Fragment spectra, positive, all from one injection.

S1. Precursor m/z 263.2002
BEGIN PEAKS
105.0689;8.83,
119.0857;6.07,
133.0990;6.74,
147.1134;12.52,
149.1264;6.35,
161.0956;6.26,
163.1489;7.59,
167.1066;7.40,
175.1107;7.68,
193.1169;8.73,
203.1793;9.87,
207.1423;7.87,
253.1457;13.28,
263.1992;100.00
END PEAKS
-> Ion formula C17H27O2+; adduct and structure open. RT 413 s.

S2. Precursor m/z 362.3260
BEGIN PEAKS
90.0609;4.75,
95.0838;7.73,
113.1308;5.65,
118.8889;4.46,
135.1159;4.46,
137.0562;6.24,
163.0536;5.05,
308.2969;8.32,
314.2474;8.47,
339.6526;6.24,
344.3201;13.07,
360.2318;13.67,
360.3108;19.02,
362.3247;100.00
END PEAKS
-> Ion formula probably C20H44NO4+. RT 420 s.

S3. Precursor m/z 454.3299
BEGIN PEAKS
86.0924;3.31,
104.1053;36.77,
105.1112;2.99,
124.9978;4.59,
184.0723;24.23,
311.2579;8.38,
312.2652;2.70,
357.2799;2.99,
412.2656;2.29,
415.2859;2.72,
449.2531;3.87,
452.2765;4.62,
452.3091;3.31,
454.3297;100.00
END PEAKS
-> Ion formula C22H49NO6P+; adduct and structure open. A better scan would help confirm this. RT 414 s.

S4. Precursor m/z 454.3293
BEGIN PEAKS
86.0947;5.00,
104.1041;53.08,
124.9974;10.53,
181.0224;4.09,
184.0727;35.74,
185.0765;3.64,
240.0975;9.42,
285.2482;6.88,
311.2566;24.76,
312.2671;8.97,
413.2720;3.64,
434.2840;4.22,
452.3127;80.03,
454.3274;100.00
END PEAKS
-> Ion formula C22H49NO6P+; adduct and structure open. A better scan would help confirm this. RT 418 s.

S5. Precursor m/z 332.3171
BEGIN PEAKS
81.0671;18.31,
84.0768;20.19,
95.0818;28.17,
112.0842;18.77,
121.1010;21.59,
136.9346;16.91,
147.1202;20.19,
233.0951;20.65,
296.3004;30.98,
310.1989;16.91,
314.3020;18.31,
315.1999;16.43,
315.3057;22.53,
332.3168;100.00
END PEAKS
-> Ion formula probably C19H42NO3+. A better scan would help confirm this. Some main peaks are unassigned, so the spectrum may be mixed. RT 421 s.

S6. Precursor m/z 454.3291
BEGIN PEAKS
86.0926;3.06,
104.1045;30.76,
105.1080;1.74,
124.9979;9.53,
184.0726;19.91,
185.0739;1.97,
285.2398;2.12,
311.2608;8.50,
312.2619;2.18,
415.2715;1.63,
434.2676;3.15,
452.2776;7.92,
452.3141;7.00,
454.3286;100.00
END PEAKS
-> Ion formula C22H49NO6P+; adduct and structure open. A better scan would help confirm this. RT 415 s.

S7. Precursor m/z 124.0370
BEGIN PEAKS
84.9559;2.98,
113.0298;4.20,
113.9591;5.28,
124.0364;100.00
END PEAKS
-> Reads as inorganic or metal-containing ion. A better scan would help confirm this. Estimated probability 0.63. RT 421 s.

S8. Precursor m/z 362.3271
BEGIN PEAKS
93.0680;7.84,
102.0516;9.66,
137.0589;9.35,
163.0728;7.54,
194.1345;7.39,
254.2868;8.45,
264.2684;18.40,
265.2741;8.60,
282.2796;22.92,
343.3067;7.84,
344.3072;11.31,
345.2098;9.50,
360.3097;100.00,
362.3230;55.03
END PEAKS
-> Ion formula probably C20H44NO4+. A better scan would help confirm this. RT 421 s.

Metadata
Sample origin: Mus musculus
Instrument: maXis
Study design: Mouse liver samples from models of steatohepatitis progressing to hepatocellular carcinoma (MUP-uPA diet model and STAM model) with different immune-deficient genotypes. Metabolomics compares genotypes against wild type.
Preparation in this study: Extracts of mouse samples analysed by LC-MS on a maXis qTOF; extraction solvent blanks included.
Sample: genotype: Iga knockout; model: MUP-uPA
Title: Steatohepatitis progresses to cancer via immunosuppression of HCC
